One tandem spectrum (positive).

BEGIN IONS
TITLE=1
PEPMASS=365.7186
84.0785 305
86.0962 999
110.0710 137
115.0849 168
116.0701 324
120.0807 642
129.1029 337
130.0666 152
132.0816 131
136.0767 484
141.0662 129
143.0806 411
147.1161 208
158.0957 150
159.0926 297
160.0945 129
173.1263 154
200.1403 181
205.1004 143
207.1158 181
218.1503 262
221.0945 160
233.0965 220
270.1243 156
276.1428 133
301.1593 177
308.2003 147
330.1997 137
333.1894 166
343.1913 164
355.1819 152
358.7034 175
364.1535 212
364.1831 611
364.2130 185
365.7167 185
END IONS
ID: Low-mass fragments fit 132.0816 C9H10N+, 130.0666 C9H8N+, 116.0701 C5H10NO2+, 86.0962 C5H12N+. Often a marker: 130.0666 (indole methylene), 86.0962 (leucine or isoleucine immonium); isomers are possible. No confident formula. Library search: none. tR 2.6 min.

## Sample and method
Source: Mus musculus
Instrument: maXis
Preparation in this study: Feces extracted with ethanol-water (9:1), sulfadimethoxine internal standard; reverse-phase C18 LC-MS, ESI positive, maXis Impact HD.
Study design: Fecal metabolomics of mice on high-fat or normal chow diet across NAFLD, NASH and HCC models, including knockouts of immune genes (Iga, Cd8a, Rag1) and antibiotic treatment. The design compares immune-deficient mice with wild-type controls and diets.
Run details: strain: C57Bl/6; genotype: Rag1 knockout; material: feces; treatment: high-fat diet; antibiotics: none; method: reverse phase C18, ESI positive, maXis Impact HD; health: NASH, obese, no b or t cells; time: 11 months; extract: ethanol-water (9:1)
Dataset: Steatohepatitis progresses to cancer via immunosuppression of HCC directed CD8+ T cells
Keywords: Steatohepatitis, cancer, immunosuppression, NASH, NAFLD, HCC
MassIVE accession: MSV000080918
